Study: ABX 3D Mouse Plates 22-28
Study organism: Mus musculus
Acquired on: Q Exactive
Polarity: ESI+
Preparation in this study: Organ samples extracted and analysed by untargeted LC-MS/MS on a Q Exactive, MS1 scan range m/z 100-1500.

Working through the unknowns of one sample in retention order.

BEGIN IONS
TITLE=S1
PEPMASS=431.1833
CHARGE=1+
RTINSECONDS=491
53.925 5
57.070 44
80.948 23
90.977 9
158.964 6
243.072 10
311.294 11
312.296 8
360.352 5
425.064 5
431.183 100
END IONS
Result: Best ion formula, uncertain: C18H36N2NaO2S3+. This ion alone may not settle the call.

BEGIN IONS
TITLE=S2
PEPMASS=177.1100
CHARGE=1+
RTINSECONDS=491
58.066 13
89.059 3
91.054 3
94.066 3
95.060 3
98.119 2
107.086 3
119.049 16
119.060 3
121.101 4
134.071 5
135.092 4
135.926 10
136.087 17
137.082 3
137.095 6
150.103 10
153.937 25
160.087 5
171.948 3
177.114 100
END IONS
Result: Fragments with one fitting formula: 95.060 C5H7N2+, 94.066 C6H8N+, 89.059 C4H9O2+, 58.066 C3H8N+.

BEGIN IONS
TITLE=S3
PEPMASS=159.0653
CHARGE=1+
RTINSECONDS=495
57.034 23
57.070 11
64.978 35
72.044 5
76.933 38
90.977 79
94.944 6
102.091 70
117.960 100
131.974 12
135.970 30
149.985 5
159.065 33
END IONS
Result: Reads as inorganic or metal-containing ion. This scan alone may not settle the call. (p = 0.77)

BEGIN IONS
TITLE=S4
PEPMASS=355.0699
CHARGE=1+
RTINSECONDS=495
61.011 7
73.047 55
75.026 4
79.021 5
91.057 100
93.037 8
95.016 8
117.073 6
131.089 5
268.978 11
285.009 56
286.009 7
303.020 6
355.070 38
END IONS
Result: Reads as siloxane background ion. (p = 0.95)

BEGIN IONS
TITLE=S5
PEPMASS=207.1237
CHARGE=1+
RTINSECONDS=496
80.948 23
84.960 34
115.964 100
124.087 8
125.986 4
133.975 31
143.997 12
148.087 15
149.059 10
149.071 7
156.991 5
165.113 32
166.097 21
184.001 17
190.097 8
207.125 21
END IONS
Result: Best ion formula, uncertain: C10H15N4O+. This ion alone may not settle the call. Some main peaks are unassigned, so the spectrum may be mixed.

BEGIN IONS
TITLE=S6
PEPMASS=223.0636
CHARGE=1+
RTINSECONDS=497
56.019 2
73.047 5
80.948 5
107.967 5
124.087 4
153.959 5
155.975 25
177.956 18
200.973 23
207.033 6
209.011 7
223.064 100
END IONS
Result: Reads as inorganic or metal-containing ion. This scan alone may not settle the call. (p = 0.78)

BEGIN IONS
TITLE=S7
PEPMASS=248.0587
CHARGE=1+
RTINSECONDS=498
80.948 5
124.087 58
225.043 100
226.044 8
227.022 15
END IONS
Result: Reads as siloxane background ion. (p = 0.95)

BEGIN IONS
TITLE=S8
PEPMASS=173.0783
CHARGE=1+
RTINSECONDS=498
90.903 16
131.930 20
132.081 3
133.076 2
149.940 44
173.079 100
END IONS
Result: Reads as inorganic or metal-containing ion. (p = 0.80)
